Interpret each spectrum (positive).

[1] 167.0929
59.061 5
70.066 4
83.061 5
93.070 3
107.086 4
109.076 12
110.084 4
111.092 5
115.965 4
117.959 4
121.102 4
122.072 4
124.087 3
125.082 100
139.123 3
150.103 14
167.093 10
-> Best ion formula, uncertain: C7H11N4O+. (p = 0.55). RT = 873 s.
Peak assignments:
- 167.093: precursor
- 125.082: C5H9N4+ loss of C2H2O
- 122.072: C6H8N3+ loss of CH3NO
- 111.092: C6H11N2+ loss of CN2O
- 109.076: C6H9N2+ loss of CH2N2O
- 83.061: C4H7N2+ loss of C3H4N2O
- 59.061: C2H7N2+

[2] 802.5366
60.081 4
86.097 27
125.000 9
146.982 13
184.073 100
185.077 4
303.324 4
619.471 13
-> Likely formula C46H76NO8P ([M+H]+, ion C46H77NO8P+). Likely class: Glycerophospholipids. (p = 0.83). RT = 838 s.
Peak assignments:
- 619.471: C34H68O7P+
- 184.073: C5H15NO4P+
- 125.000: C2H6O4P+
- 86.097: C5H12N+

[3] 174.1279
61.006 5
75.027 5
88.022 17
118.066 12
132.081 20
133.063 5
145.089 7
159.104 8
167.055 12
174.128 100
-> [M+H]+ of C12H15N; best candidate, uncertain: 2,2,4-Trimethyl-1,2-dihydroquinoline, CC1=CC(C)(C)Nc2ccccc21. (p = 0.61). RT = 916 s.
Peak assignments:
- 174.128: precursor
- 159.104: C11H13N+•
- 145.089: C10H11N+•
- 132.081: C9H10N+ loss of C3H6
- 118.066: C8H8N+ loss of C4H8
Possible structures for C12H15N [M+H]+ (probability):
- 0.61 2,2,4-Trimethyl-1,2-dihydroquinoline, CC1=CC(C)(C)Nc2ccccc21
- 0.39 none of these

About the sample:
Source given for the study: environmental samples
Instrument: Q Exactive HF
Preparation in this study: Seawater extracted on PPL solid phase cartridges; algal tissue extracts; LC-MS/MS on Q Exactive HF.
Run details: material: algal tissue extract; setting: kelp forest site 1
Dataset: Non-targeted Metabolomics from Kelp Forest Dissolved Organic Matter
